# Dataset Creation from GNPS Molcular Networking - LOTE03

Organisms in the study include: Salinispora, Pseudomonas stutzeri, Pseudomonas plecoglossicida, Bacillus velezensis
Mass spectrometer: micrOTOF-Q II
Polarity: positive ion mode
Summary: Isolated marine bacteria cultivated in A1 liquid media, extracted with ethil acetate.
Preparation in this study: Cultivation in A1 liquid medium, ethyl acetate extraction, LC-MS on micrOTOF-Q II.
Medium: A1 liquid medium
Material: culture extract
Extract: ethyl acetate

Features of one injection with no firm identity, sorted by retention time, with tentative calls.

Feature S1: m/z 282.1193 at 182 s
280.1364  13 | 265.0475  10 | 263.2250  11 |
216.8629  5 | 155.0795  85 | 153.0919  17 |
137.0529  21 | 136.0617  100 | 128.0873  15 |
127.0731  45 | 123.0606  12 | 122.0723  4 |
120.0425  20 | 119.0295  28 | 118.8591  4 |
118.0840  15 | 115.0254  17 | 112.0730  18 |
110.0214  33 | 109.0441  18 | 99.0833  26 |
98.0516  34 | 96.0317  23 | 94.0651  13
C11H16N5O4+; most likely C11H15N5O4 as [M+H]+. No structure assigned. This scan alone may not settle the call. (p = 0.72).
Peaks: 94.0651: C6H8N+ | 122.0723: C6H8N3+ | 136.0617: C5H6N5+

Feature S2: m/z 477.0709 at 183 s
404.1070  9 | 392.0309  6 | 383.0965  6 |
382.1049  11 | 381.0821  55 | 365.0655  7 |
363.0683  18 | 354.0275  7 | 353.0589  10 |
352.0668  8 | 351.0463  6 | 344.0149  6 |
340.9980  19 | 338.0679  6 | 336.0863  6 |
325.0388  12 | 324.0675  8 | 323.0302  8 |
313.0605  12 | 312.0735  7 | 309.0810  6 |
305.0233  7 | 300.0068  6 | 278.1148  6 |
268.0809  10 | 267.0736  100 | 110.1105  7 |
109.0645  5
Ranked ion formulas (unconfirmed): C18H23O11P2+ (96% of fragment height).

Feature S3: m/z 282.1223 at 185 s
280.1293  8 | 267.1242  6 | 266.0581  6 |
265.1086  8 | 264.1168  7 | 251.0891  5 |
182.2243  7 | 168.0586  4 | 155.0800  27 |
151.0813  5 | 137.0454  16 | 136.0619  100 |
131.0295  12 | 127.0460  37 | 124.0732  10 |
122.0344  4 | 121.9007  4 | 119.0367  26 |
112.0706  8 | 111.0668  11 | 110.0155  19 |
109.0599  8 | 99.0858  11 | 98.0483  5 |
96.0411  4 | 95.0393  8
C11H16N5O4+; most likely C11H15N5O4 as [M+H]+. No structure assigned. This scan alone may not settle the call. (p = 0.77).
Peaks: 109.0599: C2H9N2O3+ | 111.0668: C4H7N4+ | 122.0344: C5H4N3O+ | 136.0619: C5H6N5+ | 137.0454: C5H5N4O+

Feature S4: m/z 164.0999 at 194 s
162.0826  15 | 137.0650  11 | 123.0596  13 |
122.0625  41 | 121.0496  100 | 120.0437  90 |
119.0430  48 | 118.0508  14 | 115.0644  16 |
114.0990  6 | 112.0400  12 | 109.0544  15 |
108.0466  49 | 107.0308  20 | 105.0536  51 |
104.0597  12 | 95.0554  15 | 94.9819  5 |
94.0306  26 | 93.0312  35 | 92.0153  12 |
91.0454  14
Unknown.

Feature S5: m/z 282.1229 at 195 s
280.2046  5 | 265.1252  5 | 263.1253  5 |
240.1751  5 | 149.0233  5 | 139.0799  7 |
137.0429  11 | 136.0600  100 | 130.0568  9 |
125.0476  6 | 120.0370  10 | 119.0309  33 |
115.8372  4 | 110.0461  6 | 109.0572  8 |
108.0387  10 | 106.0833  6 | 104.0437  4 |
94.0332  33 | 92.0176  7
C11H16N5O4+; most likely C11H15N5O4 as [M+H]+. No structure assigned. This scan alone may not settle the call. (p = 0.75).
Peaks: 149.0233: C8H5O3+

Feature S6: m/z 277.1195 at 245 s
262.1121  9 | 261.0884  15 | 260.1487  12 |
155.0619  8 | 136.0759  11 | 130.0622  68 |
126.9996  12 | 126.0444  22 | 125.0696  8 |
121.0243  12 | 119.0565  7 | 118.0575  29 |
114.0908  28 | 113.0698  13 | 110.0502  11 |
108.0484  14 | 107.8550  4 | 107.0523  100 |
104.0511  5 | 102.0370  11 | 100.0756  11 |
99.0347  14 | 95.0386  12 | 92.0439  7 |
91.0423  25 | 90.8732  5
Tentative composition C14H17N2O4+. This scan alone may not settle the call.

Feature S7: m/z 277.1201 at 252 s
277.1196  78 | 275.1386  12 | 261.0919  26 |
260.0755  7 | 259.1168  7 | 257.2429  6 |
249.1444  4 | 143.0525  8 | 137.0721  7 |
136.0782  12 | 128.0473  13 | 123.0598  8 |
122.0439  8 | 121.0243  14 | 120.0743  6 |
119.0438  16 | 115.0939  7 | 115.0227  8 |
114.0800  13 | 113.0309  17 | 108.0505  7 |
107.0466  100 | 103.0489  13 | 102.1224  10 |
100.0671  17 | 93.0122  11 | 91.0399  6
Tentatively cyclo(3-Hydroxy-Pro-Tyr), O=C1NC(Cc2ccc(O)cc2)C(=O)N2CC(O)CC12 or a related isomer (C14H16N2O4, [M+H]+). Likely class: Carboxylic acids and derivatives. This scan alone may not settle the call. (p = 0.51).
Peaks: 91.0399: C3H7O3+ | 103.0489: C3H7N2O2+ | 107.0466: C2H7N2O3+ | 119.0438: C3H7N2O3+ | 121.0243: C2H5N2O4+ | 122.0439: C3H8NO4+ | 137.0721: C7H9N2O+ | 277.1196: C14H17N2O4+ precursor
Possible structures for C14H16N2O4 [M+H]+ (probability): cyclo(3-Hydroxy-Pro-Tyr), O=C1NC(Cc2ccc(O)cc2)C(=O)N2CC(O)CC12, p=0.39 | none of these, p=0.61

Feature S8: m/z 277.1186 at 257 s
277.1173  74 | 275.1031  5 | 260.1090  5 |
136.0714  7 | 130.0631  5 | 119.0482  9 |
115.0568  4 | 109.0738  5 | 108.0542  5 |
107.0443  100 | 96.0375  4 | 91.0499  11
C14H17N2O4+; most likely C14H16N2O4 as [M+H]+. No structure assigned. (p = 0.78).
Peaks: 91.0499: C2H7N2O2+ | 107.0443: C2H7N2O3+ | 119.0482: C8H7O+ | 277.1173: C14H17N2O4+ precursor

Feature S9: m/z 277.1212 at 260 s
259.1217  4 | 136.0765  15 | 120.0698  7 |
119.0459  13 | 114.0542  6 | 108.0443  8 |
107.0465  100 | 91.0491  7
Tentatively cyclo(3-Hydroxy-Pro-Tyr), O=C1NC(Cc2ccc(O)cc2)C(=O)N2CC(O)CC12 or a related isomer (C14H16N2O4, [M+H]+). Likely class: Carboxylic acids and derivatives. (p = 0.51).
Peaks: 91.0491: C2H7N2O2+ | 107.0465: C2H7N2O3+ | 108.0443: C6H6NO+ | 114.0542: C5H8NO2+ | 119.0459: C3H7N2O3+ | 136.0765: C8H10NO+
Possible structures for C14H16N2O4 [M+H]+ (probability): cyclo(3-Hydroxy-Pro-Tyr), O=C1NC(Cc2ccc(O)cc2)C(=O)N2CC(O)CC12, p=0.43 | none of these, p=0.57

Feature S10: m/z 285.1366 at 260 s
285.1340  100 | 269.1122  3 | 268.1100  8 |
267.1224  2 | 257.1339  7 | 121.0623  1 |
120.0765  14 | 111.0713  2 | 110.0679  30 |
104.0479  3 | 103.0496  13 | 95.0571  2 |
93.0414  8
Tentative composition C15H17N4O2+.

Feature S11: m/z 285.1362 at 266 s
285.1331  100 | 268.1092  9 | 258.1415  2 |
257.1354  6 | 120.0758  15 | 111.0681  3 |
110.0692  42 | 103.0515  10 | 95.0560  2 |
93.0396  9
Tentative composition C15H17N4O2+.

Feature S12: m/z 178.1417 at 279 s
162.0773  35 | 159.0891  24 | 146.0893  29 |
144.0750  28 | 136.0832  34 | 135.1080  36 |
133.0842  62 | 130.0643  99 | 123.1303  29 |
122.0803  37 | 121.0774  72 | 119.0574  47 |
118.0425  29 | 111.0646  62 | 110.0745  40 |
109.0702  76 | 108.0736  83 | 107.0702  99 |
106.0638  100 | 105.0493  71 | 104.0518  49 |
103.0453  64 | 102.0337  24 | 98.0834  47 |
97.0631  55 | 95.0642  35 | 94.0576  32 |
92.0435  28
Mass differences fit C2H7N to 133.0842. Fragments with one fitting formula: 122.0803 C4H12NO3+.

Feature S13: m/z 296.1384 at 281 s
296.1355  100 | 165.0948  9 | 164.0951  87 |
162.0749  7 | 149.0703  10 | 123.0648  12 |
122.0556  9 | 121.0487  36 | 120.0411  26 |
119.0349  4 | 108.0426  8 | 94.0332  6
[M+H]+ of C12H17N5O4, probably N6,N6-Dimethyladenosine, CN(C)c1ncnc2c1ncn2C1OC(CO)C(O)C1O. (p = 0.74).
Peaks: 121.0487: C4H9O4+ | 149.0703: C8H9N2O+ | 296.1355: C12H18N5O4+ precursor
Possible structures for C12H17N5O4 [M+H]+ (probability): N6,N6-Dimethyladenosine, CN(C)c1ncnc2c1ncn2C1OC(CO)C(O)C1O, p=0.74 | none of these, p=0.26

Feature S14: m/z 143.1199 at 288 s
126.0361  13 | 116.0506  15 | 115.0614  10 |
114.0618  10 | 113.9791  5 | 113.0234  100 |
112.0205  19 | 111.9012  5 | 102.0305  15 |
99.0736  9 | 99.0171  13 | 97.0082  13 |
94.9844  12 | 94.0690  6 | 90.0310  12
Tentative composition C7H15N2O+. This scan alone may not settle the call. Some main peaks are unassigned, so the spectrum may be mixed.

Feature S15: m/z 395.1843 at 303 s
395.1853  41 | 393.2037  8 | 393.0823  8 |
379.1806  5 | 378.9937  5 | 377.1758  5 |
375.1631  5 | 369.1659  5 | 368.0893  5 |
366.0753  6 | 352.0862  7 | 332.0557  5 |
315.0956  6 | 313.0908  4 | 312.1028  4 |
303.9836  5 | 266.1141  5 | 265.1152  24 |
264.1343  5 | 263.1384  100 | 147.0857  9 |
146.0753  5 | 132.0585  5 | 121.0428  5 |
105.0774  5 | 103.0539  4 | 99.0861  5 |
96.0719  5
Mass differences fit C5H8O4 to 263.1384. Ranked ion formulas (unconfirmed): C16H31N2O7S+ (58% of fragment height).
